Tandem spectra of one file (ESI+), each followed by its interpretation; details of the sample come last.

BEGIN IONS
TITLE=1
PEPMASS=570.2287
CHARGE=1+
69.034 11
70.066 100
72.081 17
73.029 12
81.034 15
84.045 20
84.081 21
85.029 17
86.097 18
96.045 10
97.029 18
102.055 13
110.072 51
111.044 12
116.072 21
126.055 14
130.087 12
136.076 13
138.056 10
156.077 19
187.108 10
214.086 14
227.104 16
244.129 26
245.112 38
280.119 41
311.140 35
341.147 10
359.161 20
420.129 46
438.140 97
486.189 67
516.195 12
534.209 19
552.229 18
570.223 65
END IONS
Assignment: Neutral losses: 2 H2O to 534.209. Fragments with one fitting formula: 156.077 C6H10N3O2+, 138.056 C7H8NO2+, 136.076 C8H10NO+, 130.087 C6H12NO2+, 126.055 C6H8NO2+, 116.072 C5H10NO2+, 111.044 C6H7O2+, 110.072 C5H8N3+, 102.055 C4H8NO2+, 97.029 C5H5O2+, 96.045 C5H6NO+, 86.097 C5H12N+, 85.029 C4H5O2+, 84.081 C5H10N+, 84.045 C4H6NO+, 81.034 C5H5O+, 73.029 C3H5O2+, 72.081 C4H10N+, 70.066 C4H8N+, 69.034 C4H5O+. Possible markers: 110.072 (histidine immonium), 86.097 (leucine or isoleucine immonium), 84.081 (lysine or pipecolate immonium). Candidate ion formulas, none certain: C17H40N5O14S+ 0.16. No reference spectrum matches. tR 5.8 min.

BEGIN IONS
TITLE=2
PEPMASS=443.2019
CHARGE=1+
60.045 4
70.066 14 C4H8N+
72.082 21 C4H10N+
81.034 3
84.082 3
86.097 4 C5H12N+
110.072 6
116.071 23 C5H10NO2+
136.076 8 C8H10NO+
150.092 16 C9H12NO+
156.077 5
180.103 5 C10H14NO2+
182.082 7 C9H12NO3+
182.118 10 C10H16NO2+
196.097 5 C10H14NO3+
198.113 6 C10H16NO3+
203.103 8 C8H15N2O4+
214.087 3
216.124 18 C10H18NO4+
225.123 4
239.104 3
260.092 10
264.123 3
265.128 3
281.151 10 C14H21N2O4+
293.119 8 C19H17O3+
308.115 4 C15H18NO6+
311.129 9 C19H19O4+
313.156 6 C18H21N2O3+
359.161 100 C19H23N2O5+ loss of CH8O4
361.180 4
389.172 19 C20H25N2O6+ loss of 3 H2O
407.186 20
425.193 4
443.208 9 precursor
END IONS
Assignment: Likely formula C20H30N2O9 ([M+H]+, ion C20H31N2O9+). Likely class: Carboxylic acids and derivatives. tR 5.8 min.
Structure candidates for C20H30N2O9 [M+H]+, most likely first: 0.10 CC(C)C(NCC1(O)OCC(O)C(O)C1O)C(=O)NC(Cc1ccc(O)cc1)C(=O)O; 0.06 CC(C)C(NCC(=O)C(O)C(O)C(O)CO)C(=O)NC(Cc1ccc(O)cc1)C(=O)O (in silico); 0.84 other

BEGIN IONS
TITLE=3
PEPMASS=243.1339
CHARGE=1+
70.066 4 C4H8N+
84.082 4
86.097 15 C5H12N+
102.056 4
135.092 10 C8H11N2+
141.103 4 C7H13N2O+
142.106 5
147.092 12 C9H11N2+ loss of C2H8O4
159.092 3
161.108 12 C10H13N2+ loss of CH6O4
163.087 7 C9H11N2O+ loss of C2H8O3
165.103 4
177.103 10 C10H13N2O+ loss of CH6O3
179.119 5 C10H15N2O+ loss of CH2O2 + H2O
189.103 13 C11H13N2O+ loss of 3 H2O
197.129 12 C10H17N2O2+ loss of CH2O2
198.169 10
207.113 26 C11H15N2O2+ loss of 2 H2O
225.124 50 C11H17N2O3+ loss of H2O
225.159 3
226.164 100
243.135 58 precursor
END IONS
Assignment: Likely formula C11H18N2O4 ([M+H]+, ion C11H19N2O4+). tR 5.8 min.

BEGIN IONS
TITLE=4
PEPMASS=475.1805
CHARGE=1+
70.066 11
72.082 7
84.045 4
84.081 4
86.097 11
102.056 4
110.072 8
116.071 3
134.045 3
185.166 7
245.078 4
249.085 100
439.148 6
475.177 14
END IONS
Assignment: Fragments with one fitting formula: 110.072 C5H8N3+, 86.097 C5H12N+, 72.082 C4H10N+. No formula scored well. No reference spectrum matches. tR 5.8 min.

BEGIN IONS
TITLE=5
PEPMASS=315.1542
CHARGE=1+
70.066 68 C4H8N+
72.082 8 C4H10N+
81.034 6 C5H5O+
84.045 4
84.082 3
86.097 10 C5H12N+
109.029 3
110.072 6
111.092 5 C6H11N2+
116.071 8 C5H10NO2+
130.050 6 C5H8NO3+
140.071 8 C7H10NO2+
156.078 3
169.134 24 C9H17N2O+
173.129 4 C8H17N2O2+
180.066 4 C9H10NO3+
183.114 13 C9H15N2O2+
197.129 6 C10H17N2O2+
198.077 11 C9H12NO4+
218.103 11 C9H16NO5+ loss of C5H7NO
221.129 17 C12H17N2O2+ loss of C2H6O4
226.072 8 C10H12NO5+ loss of C4H11NO
227.102 4
251.135 4
267.135 16 C13H19N2O4+ loss of CH4O2
269.071 4
269.150 4
279.057 10
297.067 100
297.147 8
298.070 5
298.131 4
END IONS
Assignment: Best ion formula, uncertain: C14H23N2O6+. This scan alone may not settle the call. tR 5.8 min.

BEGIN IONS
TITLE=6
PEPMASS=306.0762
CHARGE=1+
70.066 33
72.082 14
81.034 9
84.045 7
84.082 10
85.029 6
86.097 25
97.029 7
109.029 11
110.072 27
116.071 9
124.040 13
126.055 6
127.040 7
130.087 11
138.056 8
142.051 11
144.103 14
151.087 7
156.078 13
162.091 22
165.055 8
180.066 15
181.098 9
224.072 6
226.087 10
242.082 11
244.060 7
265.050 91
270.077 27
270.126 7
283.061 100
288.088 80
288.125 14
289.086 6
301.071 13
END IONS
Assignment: Fragments with one fitting formula: 156.078 C6H10N3O2+, 151.087 C8H11N2O+, 144.103 C7H14NO2+, 142.051 C6H8NO3+, 138.056 C7H8NO2+, 130.087 C6H12NO2+, 127.040 C6H7O3+, 126.055 C6H8NO2+, 124.040 C6H6NO2+, 116.071 C5H10NO2+, 110.072 C5H8N3+, 109.029 C6H5O2+, 97.029 C5H5O2+, 86.097 C5H12N+, 85.029 C4H5O2+, 84.082 C5H10N+, 84.045 C4H6NO+, 72.082 C4H10N+, 70.066 C4H8N+. Possible markers: 110.072 (histidine immonium), 86.097 (leucine or isoleucine immonium), 70.066 (proline immonium). No formula scored well. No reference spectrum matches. tR 5.8 min.

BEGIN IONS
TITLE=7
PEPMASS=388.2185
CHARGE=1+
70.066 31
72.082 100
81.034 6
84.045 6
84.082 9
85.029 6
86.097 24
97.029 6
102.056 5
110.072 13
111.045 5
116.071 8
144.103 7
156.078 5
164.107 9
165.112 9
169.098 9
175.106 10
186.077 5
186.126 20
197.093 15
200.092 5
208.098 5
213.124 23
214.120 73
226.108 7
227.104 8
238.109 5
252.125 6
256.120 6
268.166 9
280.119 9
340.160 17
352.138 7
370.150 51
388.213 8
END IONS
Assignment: Fragments with one fitting formula: 169.098 C8H13N2O2+, 144.103 C7H14NO2+, 116.071 C5H10NO2+, 110.072 C5H8N3+, 97.029 C5H5O2+, 86.097 C5H12N+, 85.029 C4H5O2+, 84.082 C5H10N+, 84.045 C4H6NO+, 81.034 C5H5O+, 72.082 C4H10N+, 70.066 C4H8N+. Possible markers: 86.097 (leucine or isoleucine immonium), 70.066 (proline immonium). No formula scored well. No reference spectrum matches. tR 5.8 min.

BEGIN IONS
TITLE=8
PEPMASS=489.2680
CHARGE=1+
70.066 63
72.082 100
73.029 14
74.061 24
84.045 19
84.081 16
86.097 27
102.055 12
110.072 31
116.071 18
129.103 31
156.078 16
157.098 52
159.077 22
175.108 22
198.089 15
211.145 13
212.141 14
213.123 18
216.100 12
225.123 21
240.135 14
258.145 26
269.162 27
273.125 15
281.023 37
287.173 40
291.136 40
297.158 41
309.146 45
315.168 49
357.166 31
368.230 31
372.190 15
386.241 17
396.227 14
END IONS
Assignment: Fragments with one fitting formula: 159.077 C6H11N2O3+, 157.098 C7H13N2O2+, 156.078 C6H10N3O2+, 129.103 C6H13N2O+, 116.071 C5H10NO2+, 110.072 C5H8N3+, 102.055 C4H8NO2+, 86.097 C5H12N+, 84.081 C5H10N+, 84.045 C4H6NO+, 74.061 C3H8NO+, 73.029 C3H5O2+, 72.082 C4H10N+, 70.066 C4H8N+. Possible markers: 110.072 (histidine immonium), 86.097 (leucine or isoleucine immonium), 84.081 (lysine or pipecolate immonium). No formula scored well. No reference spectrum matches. tR 5.8 min.

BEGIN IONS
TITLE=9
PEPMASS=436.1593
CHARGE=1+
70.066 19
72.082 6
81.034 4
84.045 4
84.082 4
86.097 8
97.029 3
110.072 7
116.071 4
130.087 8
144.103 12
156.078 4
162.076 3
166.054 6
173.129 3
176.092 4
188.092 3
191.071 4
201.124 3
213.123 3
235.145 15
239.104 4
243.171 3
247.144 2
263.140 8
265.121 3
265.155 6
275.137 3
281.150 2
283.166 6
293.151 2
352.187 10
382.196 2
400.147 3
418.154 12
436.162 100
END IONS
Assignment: Fragments with one fitting formula: 173.129 C8H17N2O2+, 156.078 C6H10N3O2+, 144.103 C7H14NO2+, 130.087 C6H12NO2+, 116.071 C5H10NO2+, 110.072 C5H8N3+, 97.029 C5H5O2+, 86.097 C5H12N+, 84.082 C5H10N+, 81.034 C5H5O+, 72.082 C4H10N+, 70.066 C4H8N+. Possible markers: 110.072 (histidine immonium), 86.097 (leucine or isoleucine immonium), 84.082 (lysine or pipecolate immonium). No formula scored well. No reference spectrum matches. tR 5.8 min.

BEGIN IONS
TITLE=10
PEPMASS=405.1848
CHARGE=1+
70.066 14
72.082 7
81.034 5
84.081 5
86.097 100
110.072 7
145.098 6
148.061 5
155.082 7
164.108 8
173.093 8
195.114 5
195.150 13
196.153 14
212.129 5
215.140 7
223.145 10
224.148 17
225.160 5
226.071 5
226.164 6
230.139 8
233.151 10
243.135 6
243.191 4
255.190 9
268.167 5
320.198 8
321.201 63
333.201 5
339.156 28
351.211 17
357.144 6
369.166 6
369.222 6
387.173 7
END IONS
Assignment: Fragments with one fitting formula: 173.093 C7H13N2O3+, 164.108 C10H14NO+, 155.082 C7H11N2O2+, 148.061 C5H10NO4+, 145.098 C6H13N2O2+, 110.072 C5H8N3+, 86.097 C5H12N+, 81.034 C5H5O+, 72.082 C4H10N+, 70.066 C4H8N+. Possible markers: 86.097 (leucine or isoleucine immonium). No formula scored well. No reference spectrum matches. tR 5.8 min.

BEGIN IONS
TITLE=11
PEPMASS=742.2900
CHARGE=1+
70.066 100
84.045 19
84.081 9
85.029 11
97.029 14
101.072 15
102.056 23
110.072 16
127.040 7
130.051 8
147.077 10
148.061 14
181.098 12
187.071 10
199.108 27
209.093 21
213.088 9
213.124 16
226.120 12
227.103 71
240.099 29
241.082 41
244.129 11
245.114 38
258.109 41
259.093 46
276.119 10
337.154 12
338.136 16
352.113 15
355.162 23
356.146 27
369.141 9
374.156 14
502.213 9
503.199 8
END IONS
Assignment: Fragments with one fitting formula: 147.077 C5H11N2O3+, 130.051 C5H8NO3+, 127.040 C6H7O3+, 110.072 C5H8N3+, 102.056 C4H8NO2+, 101.072 C4H9N2O+, 97.029 C5H5O2+, 85.029 C4H5O2+, 84.081 C5H10N+, 84.045 C4H6NO+, 70.066 C4H8N+. Possible markers: 110.072 (histidine immonium), 84.045 (glutamate or glutamine fragment), 70.066 (proline immonium). Candidate ion formulas, none certain: C28H49N5O16P+ 0.09. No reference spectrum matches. tR 5.8 min.

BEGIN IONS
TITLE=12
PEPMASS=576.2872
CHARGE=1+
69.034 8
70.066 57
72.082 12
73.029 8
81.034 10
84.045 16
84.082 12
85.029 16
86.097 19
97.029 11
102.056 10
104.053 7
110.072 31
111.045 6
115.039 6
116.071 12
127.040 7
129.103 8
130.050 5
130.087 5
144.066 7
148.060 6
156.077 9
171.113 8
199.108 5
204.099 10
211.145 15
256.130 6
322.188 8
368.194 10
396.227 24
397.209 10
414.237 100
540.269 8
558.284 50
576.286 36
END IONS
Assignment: Neutral losses: C6H10O5 to 414.237, C6H12O6 to 396.227. Fragments with one fitting formula: 156.077 C6H10N3O2+, 144.066 C6H10NO3+, 130.087 C6H12NO2+, 129.103 C6H13N2O+, 127.040 C6H7O3+, 116.071 C5H10NO2+, 115.039 C5H7O3+, 111.045 C6H7O2+, 110.072 C5H8N3+, 102.056 C4H8NO2+, 97.029 C5H5O2+, 86.097 C5H12N+, 85.029 C4H5O2+, 84.082 C5H10N+, 84.045 C4H6NO+, 81.034 C5H5O+, 73.029 C3H5O2+, 72.082 C4H10N+, 70.066 C4H8N+, 69.034 C4H5O+. Possible markers: 110.072 (histidine immonium), 86.097 (leucine or isoleucine immonium), 84.045 (glutamate or glutamine fragment). No formula scored well. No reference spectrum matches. tR 5.8 min.

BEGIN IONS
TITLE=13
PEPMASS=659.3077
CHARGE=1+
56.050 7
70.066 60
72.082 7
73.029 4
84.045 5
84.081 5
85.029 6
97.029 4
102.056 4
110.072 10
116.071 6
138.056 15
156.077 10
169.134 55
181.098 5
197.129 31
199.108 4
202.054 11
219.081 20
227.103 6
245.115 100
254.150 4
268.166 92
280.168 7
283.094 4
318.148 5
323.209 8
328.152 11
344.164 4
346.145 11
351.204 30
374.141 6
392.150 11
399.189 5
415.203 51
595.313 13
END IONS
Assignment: Fragments with one fitting formula: 169.134 C9H17N2O+, 156.077 C6H10N3O2+, 138.056 C7H8NO2+, 116.071 C5H10NO2+, 110.072 C5H8N3+, 85.029 C4H5O2+, 70.066 C4H8N+. Possible markers: 70.066 (proline immonium). Candidate ion formulas, none certain: C37H47N4O3S2+ 0.30. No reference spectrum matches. tR 5.9 min.

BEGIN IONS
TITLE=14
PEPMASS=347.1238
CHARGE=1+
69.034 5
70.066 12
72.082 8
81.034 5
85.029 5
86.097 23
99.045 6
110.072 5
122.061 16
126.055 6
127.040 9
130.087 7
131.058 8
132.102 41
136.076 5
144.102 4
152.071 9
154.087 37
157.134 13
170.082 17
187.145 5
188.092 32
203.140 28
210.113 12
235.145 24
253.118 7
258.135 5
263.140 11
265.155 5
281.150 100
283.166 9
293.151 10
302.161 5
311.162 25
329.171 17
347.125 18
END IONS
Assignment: Best ion formula, uncertain: C17H19N2O6+. This ion alone may not settle the call. tR 5.9 min.

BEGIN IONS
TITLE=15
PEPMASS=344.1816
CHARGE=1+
70.066 100 C4H8N+
72.082 15 C4H10N+
84.045 4
84.082 5 C5H10N+
86.097 24 C5H12N+
87.100 5
97.029 7 C5H5O2+
102.056 6 C4H8NO2+
110.072 5 C5H8N3+
112.076 5 C6H10NO+
116.071 13 C5H10NO2+
128.071 17 C6H10NO2+
130.087 6 C6H12NO2+
140.071 5 C7H10NO2+
144.102 12 C7H14NO2+
148.061 7 C5H10NO4+
154.087 13 C8H12NO2+
165.103 3
169.134 92 C9H17N2O+
173.093 6 C7H13N2O3+
183.113 9 C9H15N2O2+
183.150 5 C10H19N2O+
197.129 25 C10H17N2O2+
200.092 7 C9H14NO4+
201.126 4
213.125 4 C10H17N2O3+
215.140 8 C10H19N2O3+
231.098 8
247.130 14 C10H19N2O5+ loss of C5H7NO
280.138 5
298.140 6 C13H20N3O5+ loss of C2H6O
326.130 5
344.179 26
END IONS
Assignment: Tentatively Pro-Val-Glu, CC(C)C(NC(=O)C1CCCN1)C(=O)NC(CCC(=O)O)C(=O)O or a related isomer (C15H25N3O6, [M+H]+). tR 5.9 min.

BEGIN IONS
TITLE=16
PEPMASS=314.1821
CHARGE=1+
70.066 8 C4H8N+
72.082 5 C4H10N+
81.034 2
84.081 3 C5H10N+
86.097 7 C5H12N+
97.029 2
110.072 3 C5H8N3+
116.071 2
156.077 2
183.113 2
185.165 3 C10H21N2O+
198.076 2
221.129 3 C12H17N2O2+ loss of CH7N3O2
226.071 3
227.140 5 C11H19N2O3+ loss of C2H5N3O
238.145 2
239.150 2
254.151 7 C12H20N3O3+ loss of CH4N2O
255.135 63 C12H19N2O4+ loss of CH5N3
256.138 3
267.134 3
296.115 4
297.067 4
297.157 15 C13H21N4O4+ loss of NH3
314.184 100 precursor
END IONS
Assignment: Best ion formula, uncertain: C13H24N5O4+. tR 5.9 min.

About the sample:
Source given for the study: cereal vinegar sediment (food)
Acquired on: Q Exactive HF-X
Study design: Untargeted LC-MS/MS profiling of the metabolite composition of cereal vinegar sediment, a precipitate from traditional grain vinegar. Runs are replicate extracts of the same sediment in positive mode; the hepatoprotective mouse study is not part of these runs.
Extract: 80% methanol
Material: cereal vinegar sediment
Method: positive mode, HSS T3, Q Exactive HF-X
Title: LC-MS raw data for cereal vinegar sediments
Tags: cereal vinegar sediment, LC-MS
